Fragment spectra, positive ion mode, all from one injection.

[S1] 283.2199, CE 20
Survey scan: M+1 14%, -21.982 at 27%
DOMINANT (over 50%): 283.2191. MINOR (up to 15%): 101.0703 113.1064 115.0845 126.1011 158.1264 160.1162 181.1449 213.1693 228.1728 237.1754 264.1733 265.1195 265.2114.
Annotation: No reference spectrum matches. Formula: undetermined. Low-mass fragments fit 113.1064 C6H13N2+. RT = 336 s

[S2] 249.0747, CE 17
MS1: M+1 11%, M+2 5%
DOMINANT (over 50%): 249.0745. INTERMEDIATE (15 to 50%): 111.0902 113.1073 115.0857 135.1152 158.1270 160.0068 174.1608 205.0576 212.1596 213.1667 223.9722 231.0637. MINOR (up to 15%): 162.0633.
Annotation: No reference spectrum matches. Formula: undetermined. Losses from the precursor: H2O to 231.0637. Low-mass fragments fit 115.0857 C5H11N2O+. RT = 329 s

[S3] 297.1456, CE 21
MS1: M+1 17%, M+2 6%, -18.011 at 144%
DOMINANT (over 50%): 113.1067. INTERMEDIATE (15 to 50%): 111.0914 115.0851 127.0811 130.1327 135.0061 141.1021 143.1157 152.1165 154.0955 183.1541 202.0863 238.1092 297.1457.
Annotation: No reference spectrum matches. Formula: undetermined. Low-mass fragments fit 152.1165 C8H14N3+, 130.1327 C6H16N3+, 113.1067 C6H13N2+. RT = 332 s

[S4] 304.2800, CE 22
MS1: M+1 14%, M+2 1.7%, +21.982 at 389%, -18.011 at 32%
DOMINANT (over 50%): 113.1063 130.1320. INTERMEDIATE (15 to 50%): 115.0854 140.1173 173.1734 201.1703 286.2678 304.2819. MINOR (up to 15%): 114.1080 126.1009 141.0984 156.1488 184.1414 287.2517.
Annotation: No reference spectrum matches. Formula: undetermined. RT = 343 s

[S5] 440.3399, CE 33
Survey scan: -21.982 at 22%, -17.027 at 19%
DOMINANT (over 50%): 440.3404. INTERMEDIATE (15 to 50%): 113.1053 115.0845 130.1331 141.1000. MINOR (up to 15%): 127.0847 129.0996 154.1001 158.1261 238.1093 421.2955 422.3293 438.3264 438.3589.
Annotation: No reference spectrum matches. Formula: undetermined. Losses from the precursor: H2O to 422.3293. Low-mass fragments fit 130.1331 C6H16N3+. RT = 340 s

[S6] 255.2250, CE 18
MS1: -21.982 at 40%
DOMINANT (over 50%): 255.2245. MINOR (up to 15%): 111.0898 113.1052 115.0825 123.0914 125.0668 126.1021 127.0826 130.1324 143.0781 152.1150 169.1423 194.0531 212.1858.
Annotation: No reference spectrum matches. Formula: undetermined. Low-mass fragments fit 130.1324 C6H16N3+. RT = 337 s

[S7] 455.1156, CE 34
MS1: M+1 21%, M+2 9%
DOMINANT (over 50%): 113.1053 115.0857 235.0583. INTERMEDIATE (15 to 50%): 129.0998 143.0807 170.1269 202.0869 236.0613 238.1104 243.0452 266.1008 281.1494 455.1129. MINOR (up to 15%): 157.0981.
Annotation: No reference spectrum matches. Formula: undetermined. Low-mass fragments fit 143.0807 C6H11N2O2+, 115.0857 C5H11N2O+. RT = 324 s

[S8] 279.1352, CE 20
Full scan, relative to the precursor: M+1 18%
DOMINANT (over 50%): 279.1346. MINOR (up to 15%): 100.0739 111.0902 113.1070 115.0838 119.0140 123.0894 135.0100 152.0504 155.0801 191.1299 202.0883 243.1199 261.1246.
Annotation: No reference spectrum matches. Formula: undetermined. Losses from the precursor: H2O to 261.1246. RT = 332 s

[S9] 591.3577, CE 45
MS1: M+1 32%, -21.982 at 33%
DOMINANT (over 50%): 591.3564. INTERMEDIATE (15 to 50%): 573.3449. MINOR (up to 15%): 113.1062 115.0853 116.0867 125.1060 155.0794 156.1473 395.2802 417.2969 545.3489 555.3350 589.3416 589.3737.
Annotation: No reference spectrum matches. Formula: undetermined. Low-mass fragments fit 125.1060 C7H13N2+, 115.0853 C5H11N2O+, 113.1062 C6H13N2+. RT = 339 s

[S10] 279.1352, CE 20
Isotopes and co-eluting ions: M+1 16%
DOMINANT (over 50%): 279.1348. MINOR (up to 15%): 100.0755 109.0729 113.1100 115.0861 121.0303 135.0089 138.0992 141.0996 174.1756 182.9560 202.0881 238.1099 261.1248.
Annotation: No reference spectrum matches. Formula: undetermined. Losses from the precursor: H2O to 261.1248. Low-mass fragments fit 115.0861 C5H11N2O+. RT = 321 s

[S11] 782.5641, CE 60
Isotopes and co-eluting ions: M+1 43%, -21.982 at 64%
DOMINANT (over 50%): 184.0717 [C5H15NO4P+]. INTERMEDIATE (15 to 50%): 124.9977. MINOR (up to 15%): 113.1066 129.0991 130.1318 140.1245 146.9794 155.0757 157.0968 186.1210 212.1343 266.1010 [C13H16NO5+] 298.2064.
Annotation: Likely the lipid PC 36:4 (C44H80NO8P, [M+H]+). RT = 321 s

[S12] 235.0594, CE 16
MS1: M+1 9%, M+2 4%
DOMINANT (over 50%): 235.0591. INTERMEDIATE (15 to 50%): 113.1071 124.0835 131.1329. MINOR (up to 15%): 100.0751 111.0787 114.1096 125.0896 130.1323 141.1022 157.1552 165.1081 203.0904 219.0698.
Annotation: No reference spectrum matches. Formula: undetermined. Low-mass fragments fit 100.0751 C5H10NO+. RT = 336 s

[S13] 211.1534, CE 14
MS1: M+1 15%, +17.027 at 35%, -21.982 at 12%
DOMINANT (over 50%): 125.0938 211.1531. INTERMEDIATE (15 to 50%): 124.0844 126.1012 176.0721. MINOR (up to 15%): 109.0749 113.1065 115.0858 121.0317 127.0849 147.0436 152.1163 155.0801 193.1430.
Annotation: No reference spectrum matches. Formula: undetermined. Losses from the precursor: H2O to 193.1430. Low-mass fragments fit 126.1012 C6H12N3+, 115.0858 C5H11N2O+, 113.1065 C6H13N2+, 109.0749 C6H9N2+. RT = 318 s

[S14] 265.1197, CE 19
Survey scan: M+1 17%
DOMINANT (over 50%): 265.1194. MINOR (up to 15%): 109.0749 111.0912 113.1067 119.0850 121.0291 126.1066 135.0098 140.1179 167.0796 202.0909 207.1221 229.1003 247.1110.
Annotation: Tentative composition C18H17O2+. A better scan would help confirm this. RT = 328 s

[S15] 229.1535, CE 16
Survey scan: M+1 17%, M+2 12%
DOMINANT (over 50%): 229.1517 [precursor]. INTERMEDIATE (15 to 50%): 113.1068 [C6H13N2+] 142.0843 [C7H12NO2+ (loss of C4H9NO)]. MINOR (up to 15%): 114.0531 [C5H8NO2+] 114.1018 115.0856 [C5H11N2O+] 124.0750 [C7H10NO+] 141.1004 [C7H13N2O+ (loss of C4H8O2)] 141.1196 143.0788 145.0951 [C6H13N2O2+ (loss of C5H8O)] 170.0797 [C8H12NO3+ (loss of C3H9N)] 211.1535 213.1352.
Annotation: [M]+ of C11H21N2O3; best candidate, uncertain: Tmap, CC(C(=O)N1CCCC1C(=O)[O-])[N+](C)(C)C. A better scan would help confirm this. RT = 326 s.
Chance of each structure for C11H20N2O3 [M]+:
Tmap, CC(C(=O)N1CCCC1C(=O)[O-])[N+](C)(C)C, p=0.62
not listed, p=0.38

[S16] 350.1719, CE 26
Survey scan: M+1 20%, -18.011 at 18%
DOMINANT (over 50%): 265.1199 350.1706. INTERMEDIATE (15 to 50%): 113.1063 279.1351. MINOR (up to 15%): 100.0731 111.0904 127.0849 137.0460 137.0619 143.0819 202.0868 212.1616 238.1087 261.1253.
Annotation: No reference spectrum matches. Candidate ion formulas, none certain: C14H28N3O5S+ (score 0.15, explains 62%). Low-mass fragments fit 113.1063 C6H13N2+, 111.0904 C6H11N2+. RT = 325 s

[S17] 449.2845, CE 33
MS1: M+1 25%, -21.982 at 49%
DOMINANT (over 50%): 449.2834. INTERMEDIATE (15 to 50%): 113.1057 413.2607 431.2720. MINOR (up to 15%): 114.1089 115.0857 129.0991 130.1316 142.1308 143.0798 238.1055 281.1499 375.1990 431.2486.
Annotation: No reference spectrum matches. Formula: undetermined. Low-mass fragments fit 115.0857 C5H11N2O+. RT = 339 s

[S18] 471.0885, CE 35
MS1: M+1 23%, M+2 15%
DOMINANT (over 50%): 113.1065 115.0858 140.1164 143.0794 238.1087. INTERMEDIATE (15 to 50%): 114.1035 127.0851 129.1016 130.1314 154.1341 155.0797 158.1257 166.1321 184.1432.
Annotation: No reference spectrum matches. Formula: undetermined. Low-mass fragments fit 166.1321 C9H16N3+, 129.1016 C6H13N2O+, 127.0851 C6H11N2O+, 115.0858 C5H11N2O+, 113.1065 C6H13N2+. RT = 326 s

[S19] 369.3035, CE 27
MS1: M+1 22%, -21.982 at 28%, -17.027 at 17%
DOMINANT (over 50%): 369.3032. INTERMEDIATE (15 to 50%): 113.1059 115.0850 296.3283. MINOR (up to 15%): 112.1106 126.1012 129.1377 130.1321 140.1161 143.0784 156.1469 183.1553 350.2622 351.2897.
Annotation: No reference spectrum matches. Formula: undetermined. Low-mass fragments fit 129.1377 C7H17N2+, 126.1012 C6H12N3+, 113.1059 C6H13N2+. RT = 341 s

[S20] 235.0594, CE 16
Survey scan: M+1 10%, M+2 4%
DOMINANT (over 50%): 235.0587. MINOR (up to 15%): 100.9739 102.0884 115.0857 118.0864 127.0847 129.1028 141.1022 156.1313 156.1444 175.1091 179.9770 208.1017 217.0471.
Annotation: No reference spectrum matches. Formula: undetermined. Low-mass fragments fit 115.0857 C5H11N2O+. RT = 324 s

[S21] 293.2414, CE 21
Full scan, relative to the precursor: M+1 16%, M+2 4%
DOMINANT (over 50%): 160.1313 [C8H18NO2+]. INTERMEDIATE (15 to 50%): 113.1062 [C6H13N2+]. MINOR (up to 15%): 102.0899 [C5H12NO+] 111.0894 115.0859 [C5H11N2O+] 124.9347 127.0852 [C6H11N2O+] 140.1150 141.0999 142.1204 143.0808 [C6H11N2O2+] 156.1458 202.0870.
Annotation: [M+H]+ of C14H32N2O4; best candidate, uncertain: Edetol, CC(O)CN(CCN(CC(C)O)CC(C)O)CC(C)O. RT = 333 s.
Chance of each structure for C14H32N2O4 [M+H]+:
Edetol, CC(O)CN(CCN(CC(C)O)CC(C)O)CC(C)O, p=0.58
OCCCN(CCCO)CCN(CCCO)CCCO, p=0.05
not listed, p=0.37

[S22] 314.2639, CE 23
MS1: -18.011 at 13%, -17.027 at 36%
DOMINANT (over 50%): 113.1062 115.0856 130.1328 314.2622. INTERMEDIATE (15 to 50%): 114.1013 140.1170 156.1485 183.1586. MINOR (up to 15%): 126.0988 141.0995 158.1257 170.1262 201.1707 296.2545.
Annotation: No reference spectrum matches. Formula: undetermined. Low-mass fragments fit 114.1013 C5H12N3+, 113.1062 C6H13N2+. RT = 337 s

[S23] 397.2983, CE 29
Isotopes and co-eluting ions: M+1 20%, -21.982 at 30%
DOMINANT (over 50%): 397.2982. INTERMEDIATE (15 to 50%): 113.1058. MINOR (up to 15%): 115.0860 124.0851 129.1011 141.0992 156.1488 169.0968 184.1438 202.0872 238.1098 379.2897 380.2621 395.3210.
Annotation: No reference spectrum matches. Formula: undetermined. Low-mass fragments fit 129.1011 C6H13N2O+, 115.0860 C5H11N2O+. RT = 336 s

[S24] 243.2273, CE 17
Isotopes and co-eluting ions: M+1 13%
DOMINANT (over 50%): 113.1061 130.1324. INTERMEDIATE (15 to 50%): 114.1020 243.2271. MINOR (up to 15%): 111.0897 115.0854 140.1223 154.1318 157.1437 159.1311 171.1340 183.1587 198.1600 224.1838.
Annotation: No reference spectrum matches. Candidate ion formulas, none certain: C11H27N6+ (score 0.14, explains 54%). Low-mass fragments fit 157.1437 C7H17N4+, 130.1324 C6H16N3+, 114.1020 C5H12N3+. RT = 341 s

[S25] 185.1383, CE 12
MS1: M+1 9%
DOMINANT (over 50%): 114.1026 185.1379 [precursor]. INTERMEDIATE (15 to 50%): 142.0958 [C6H12N3O+ (loss of C2H5N)]. MINOR (up to 15%): 113.0696 [C5H9N2O+ (loss of C3H8N2)] 115.0854 [C5H11N2O+ (loss of C3H6N2)] 126.0974 143.0991 166.1210.
Annotation: Tentative composition C8H17N4O+. RT = 341 s

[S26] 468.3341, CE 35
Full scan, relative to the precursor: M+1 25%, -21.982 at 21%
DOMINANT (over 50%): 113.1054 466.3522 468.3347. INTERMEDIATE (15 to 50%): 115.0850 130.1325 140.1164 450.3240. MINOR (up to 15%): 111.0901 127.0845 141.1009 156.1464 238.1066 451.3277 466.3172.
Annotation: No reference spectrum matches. Formula: undetermined. Losses from the precursor: H2O to 450.3240. Low-mass fragments fit 141.1009 C7H13N2O+, 130.1325 C6H16N3+. RT = 340 s

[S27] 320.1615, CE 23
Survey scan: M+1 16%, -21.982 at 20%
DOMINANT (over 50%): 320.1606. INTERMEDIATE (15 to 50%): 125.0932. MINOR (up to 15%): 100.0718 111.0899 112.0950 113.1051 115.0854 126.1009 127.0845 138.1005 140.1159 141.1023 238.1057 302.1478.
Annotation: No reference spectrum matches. Formula: undetermined. Low-mass fragments fit 115.0854 C5H11N2O+. RT = 329 s

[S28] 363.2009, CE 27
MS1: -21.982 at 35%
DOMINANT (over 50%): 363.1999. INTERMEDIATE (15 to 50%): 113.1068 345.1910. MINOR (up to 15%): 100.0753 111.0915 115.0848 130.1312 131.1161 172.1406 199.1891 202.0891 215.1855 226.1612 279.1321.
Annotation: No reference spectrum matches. Formula: undetermined. Losses from the precursor: H2O to 345.1910. Low-mass fragments fit 113.1068 C6H13N2+, 100.0753 C5H10NO+. RT = 339 s

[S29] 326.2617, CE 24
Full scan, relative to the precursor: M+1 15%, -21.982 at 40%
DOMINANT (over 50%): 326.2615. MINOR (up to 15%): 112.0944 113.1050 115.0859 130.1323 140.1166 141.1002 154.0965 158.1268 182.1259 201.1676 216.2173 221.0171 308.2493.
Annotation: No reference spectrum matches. Formula: undetermined. Low-mass fragments fit 140.1166 C7H14N3+, 130.1323 C6H16N3+, 115.0859 C5H11N2O+. RT = 336 s

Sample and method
Organism: Homo sapiens
MS platform: Agilent 6550 QTOF
This injection: material: follicular fluid; method: HILIC positive mode; sample source: Follicular fluid; fertility status: Control
Data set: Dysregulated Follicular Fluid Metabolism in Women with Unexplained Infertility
